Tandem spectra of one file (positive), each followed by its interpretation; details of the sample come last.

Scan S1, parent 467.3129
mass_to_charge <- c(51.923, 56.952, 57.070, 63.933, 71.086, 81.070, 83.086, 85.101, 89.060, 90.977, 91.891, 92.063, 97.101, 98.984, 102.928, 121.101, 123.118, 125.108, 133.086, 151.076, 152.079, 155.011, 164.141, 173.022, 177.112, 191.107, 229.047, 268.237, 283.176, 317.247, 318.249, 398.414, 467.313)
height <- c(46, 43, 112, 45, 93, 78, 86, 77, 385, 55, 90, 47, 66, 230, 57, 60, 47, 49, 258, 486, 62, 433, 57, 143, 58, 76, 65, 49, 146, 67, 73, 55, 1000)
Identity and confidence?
Tentative composition C28H44NaO4+. This scan alone may not settle the call. Estimated probability 0.81. Eluted at 353 s.
Peak formulas, by exact mass: 57.070 = C4H9+; 71.086 = C5H11+; 81.070 = C6H9+; 83.086 = C6H11+; 85.101 = C6H13+; 97.101 = C7H13+; 121.101 = C9H13+; 123.118 = C9H15+; 151.076 = C9H11O2+; 173.022 = C8H6NaO3+; 191.107 = C12H15O2+; 229.047 = C11H10NaO4+; 317.247 = C21H33O2+; 467.313 = precursor

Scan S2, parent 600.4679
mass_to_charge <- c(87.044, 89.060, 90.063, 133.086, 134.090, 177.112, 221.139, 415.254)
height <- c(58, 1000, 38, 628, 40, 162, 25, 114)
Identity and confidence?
[M+NH4]+ of C30H62O10; probably Polidocanol, CCCCCCCCCCCCOCCOCCOCCOCCOCCOCCOCCOCCOCCO or a near isomer. Likely class: Organooxygen compounds. Estimated probability 0.86. Eluted at 353 s.
Ranked candidates for C30H62O10 [M+NH4]+: 0.86 Polidocanol, CCCCCCCCCCCCOCCOCCOCCOCCOCCOCCOCCOCCOCCO; 0.14 something else
Peak formulas, by exact mass: 87.044 = C4H7O2+; 89.060 = C4H9O2+; 133.086 = C6H13O3+; 177.112 = C8H17O4+; 415.254 = C18H39O10+

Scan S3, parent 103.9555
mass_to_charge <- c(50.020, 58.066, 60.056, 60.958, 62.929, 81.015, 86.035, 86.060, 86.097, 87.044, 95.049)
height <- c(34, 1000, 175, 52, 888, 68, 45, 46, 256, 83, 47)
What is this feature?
No annotation. Eluted at 348 s.

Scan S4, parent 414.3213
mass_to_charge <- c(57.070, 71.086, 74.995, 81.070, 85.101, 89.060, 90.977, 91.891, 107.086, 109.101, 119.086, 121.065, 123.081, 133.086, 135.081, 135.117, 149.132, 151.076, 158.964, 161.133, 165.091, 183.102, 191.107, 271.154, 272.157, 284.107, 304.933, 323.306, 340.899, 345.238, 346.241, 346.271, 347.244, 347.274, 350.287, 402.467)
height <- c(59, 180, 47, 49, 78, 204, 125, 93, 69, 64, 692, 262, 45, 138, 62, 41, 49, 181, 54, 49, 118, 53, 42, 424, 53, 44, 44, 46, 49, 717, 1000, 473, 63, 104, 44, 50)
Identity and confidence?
Ion C23H44NO5+, likely [M+NH4]+ of C23H40O5; structure open. Estimated probability 0.96. Eluted at 354 s.
Ranked candidates for C23H40O5 [M+NH4]+: 0.06 nonoxynol 4, CCCCCCCCCc1ccc(OCCOCCOCCOCCO)cc1; 0.04 CCCCCCC(C)(C)c1ccc(OCCOCCOCCOCCO)cc1; 0.90 something else
Peak formulas, by exact mass: 57.070 = C4H9+; 71.086 = C5H11+; 81.070 = C6H9+; 85.101 = C6H13+; 107.086 = C8H11+; 109.101 = C8H13+; 119.086 = C9H11+; 121.065 = C8H9O+; 123.081 = C8H11O+; 135.081 = C9H11O+; 135.117 = C10H15+; 149.132 = C11H17+; 151.076 = C9H11O2+; 161.133 = C12H17+; 165.091 = C10H13O2+; 183.102 = C10H15O3+; 191.107 = C12H15O2+; 271.154 = C14H23O5+

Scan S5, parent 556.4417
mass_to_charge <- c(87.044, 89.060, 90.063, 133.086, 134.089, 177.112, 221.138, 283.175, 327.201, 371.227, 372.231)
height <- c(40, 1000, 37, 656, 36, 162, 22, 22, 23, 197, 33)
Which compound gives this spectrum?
[M+NH4]+ of C28H58O9; probably Octaethylene glycol monododecyl ether, CCCCCCCCCCCCOCCOCCOCCOCCOCCOCCOCCOCCO or a near isomer. Likely class: Organooxygen compounds. Estimated probability 0.74. Eluted at 354 s.
Ranked candidates for C28H58O9 [M+NH4]+: 0.74 Octaethylene glycol monododecyl ether, CCCCCCCCCCCCOCCOCCOCCOCCOCCOCCOCCOCCO; 0.26 something else
Peak formulas, by exact mass: 89.060 = C4H9O2+; 133.086 = C6H13O3+; 177.112 = C8H17O4+; 371.227 = C16H35O9+

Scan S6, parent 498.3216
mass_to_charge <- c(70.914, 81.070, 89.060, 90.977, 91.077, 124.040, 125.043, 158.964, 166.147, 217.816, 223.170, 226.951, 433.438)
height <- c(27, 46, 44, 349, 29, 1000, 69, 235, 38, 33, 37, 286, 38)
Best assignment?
Ion C30H44NO5+, likely [M+H]+ of C30H43NO5; structure open. Likely class: Steroids and steroid derivatives. Estimated probability 0.72. Eluted at 349 s.
Ranked candidates for C30H43NO5 [M+H]+: 0.10 CC(CCC(=O)O)C1CCC2C3C(O)CC4CC(OC(=O)c5ccncc5)CCC4(C)C3CCC12C (in silico); 0.06 CC(CCC(=O)O)C1CCC2C3C(O)CC4CC(OC(=O)c5cccnc5)CCC4(C)C3CCC12C (in silico); 0.03 CC(CCC(=O)O)C1CCC2C3C(OC(=O)c4ccncc4)CC4CC(O)CCC4(C)C3CCC12C (in silico); 0.81 something else
Peak formulas, by exact mass: 81.070 = C6H9+; 124.040 = C6H6NO2+

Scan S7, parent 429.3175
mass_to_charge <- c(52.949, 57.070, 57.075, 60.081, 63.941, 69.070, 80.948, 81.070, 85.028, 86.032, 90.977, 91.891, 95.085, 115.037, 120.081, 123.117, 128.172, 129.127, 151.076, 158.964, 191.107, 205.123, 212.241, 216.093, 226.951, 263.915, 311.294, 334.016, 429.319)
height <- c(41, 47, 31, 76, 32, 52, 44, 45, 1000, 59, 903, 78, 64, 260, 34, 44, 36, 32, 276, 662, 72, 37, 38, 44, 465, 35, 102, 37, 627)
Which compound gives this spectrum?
Small ions: 95.085 C7H11+, 85.028 C4H5O2+, 69.070 C5H9+, 60.081 C3H10N+. Eluted at 349 s.

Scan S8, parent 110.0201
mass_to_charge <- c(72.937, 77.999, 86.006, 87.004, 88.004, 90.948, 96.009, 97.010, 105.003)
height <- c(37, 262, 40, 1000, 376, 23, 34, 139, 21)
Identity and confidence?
Likely magnesium adduct ion: MgC2H4N3O+. Estimated probability 0.91. Eluted at 353 s.

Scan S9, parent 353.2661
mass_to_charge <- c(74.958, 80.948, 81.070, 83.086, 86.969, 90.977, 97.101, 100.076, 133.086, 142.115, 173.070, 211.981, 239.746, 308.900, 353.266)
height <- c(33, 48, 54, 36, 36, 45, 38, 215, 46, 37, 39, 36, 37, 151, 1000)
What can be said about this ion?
The ion is C19H38NaO4+. Another ion of the same compound would help confirm this. Eluted at 354 s.

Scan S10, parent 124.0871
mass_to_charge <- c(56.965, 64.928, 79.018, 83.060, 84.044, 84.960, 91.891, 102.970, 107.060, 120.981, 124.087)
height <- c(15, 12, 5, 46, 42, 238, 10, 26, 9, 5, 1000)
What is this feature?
Tentative composition C6H10N3+. The call may need more than this one scan. Eluted at 350 s.

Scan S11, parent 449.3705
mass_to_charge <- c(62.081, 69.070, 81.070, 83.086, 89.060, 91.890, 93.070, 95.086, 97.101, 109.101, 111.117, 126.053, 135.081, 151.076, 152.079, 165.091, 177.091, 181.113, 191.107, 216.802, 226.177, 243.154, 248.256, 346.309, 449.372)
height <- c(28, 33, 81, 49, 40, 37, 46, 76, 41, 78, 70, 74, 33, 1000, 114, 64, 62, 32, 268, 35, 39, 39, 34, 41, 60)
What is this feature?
Tentative composition C25H50N2NaO3+. Another ion of the same compound would help confirm this. Estimated probability 0.82. Eluted at 346 s.
Peak formulas, by exact mass: 81.070 = C6H9+; 83.086 = C6H11+; 93.070 = C7H9+; 95.086 = C7H11+; 97.101 = C7H13+; 109.101 = C8H13+; 111.117 = C8H15+; 126.053 = C4H9NNaO2+; 151.076 = C9H11O2+; 165.091 = C10H13O2+; 177.091 = C11H13O2+; 191.107 = C12H15O2+; 346.309 = C21H41NNaO+; 449.372 = precursor

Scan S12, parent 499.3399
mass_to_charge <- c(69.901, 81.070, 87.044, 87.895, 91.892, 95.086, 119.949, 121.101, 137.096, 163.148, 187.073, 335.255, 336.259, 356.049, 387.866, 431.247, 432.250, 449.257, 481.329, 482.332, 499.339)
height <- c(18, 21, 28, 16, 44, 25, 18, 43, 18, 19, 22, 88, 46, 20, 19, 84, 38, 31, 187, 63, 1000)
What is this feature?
Tentative composition C29H48NaO5+. Estimated probability 0.71. Eluted at 352 s.
Peak formulas, by exact mass: 81.070 = C6H9+; 87.044 = C4H7O2+; 95.086 = C7H11+; 121.101 = C9H13+; 137.096 = C9H13O+; 163.148 = C12H19+; 187.073 = C10H12NaO2+; 335.255 = C19H36NaO3+; 481.329 = C29H46NaO4+; 499.339 = precursor

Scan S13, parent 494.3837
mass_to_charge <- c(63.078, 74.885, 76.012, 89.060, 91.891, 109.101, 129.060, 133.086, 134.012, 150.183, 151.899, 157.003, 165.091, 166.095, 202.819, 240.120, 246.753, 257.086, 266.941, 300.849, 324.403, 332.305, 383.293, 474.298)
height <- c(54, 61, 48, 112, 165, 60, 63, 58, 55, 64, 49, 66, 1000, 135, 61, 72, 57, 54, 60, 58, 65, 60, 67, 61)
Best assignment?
Tentative composition C29H52NO5+. Estimated probability 0.77. Eluted at 354 s.
Peak formulas, by exact mass: 109.101 = C8H13+; 165.091 = C10H13O2+; 383.293 = C26H39O2+

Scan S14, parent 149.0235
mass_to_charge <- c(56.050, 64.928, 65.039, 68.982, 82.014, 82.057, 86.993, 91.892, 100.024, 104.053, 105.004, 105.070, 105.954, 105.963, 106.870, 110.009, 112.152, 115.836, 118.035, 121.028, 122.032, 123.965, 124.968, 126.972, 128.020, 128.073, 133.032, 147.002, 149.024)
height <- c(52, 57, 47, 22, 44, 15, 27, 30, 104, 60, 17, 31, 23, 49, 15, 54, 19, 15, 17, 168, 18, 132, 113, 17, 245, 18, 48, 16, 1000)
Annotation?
The ion is C8H5O3+. Possibly formed in the source. Eluted at 347 s.

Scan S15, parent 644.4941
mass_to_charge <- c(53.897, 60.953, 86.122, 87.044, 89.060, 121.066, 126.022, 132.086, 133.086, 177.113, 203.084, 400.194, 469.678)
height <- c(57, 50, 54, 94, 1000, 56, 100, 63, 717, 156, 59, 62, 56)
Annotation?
Ion C32H70NO11+, likely [M+NH4]+ of C32H66O11; structure open. Likely class: Organooxygen compounds. Estimated probability 0.86. Eluted at 353 s.
Ranked candidates for C32H66O11 [M+NH4]+: 0.37 CCCCCCCCCCCCOCCOCCOCCOCCOCCOCCOCCOCCOCCOCCO; 0.06 CC(C)CC(C)CC(CC(C)C)OCCOCCOCCOCCOCCOCCOCCOCCOCCOCCO; 0.04 CCCCCCCCCCC(C)OCCOCCOCCOCCOCCOCCOCCOCCOCCOCCO (in silico); 0.53 something else
Peak formulas, by exact mass: 87.044 = C4H7O2+; 89.060 = C4H9O2+; 133.086 = C6H13O3+; 177.113 = C8H17O4+

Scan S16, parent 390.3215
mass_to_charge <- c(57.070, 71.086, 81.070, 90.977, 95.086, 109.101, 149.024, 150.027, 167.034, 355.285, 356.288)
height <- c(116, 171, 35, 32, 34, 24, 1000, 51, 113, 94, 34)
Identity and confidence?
The ion is C21H44NO5+. Eluted at 347 s.

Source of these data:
Sample origin: Homo sapiens
Acquired on: Q Exactive
Preparation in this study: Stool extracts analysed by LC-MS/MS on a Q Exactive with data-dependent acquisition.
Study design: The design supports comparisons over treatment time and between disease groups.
Sample: clinical group: Crohn's disease; time: week 6; material: feces
Dataset: Untargeted Metabolomics Samples UCSD
Keywords: untargeted metabolomics, LCMS
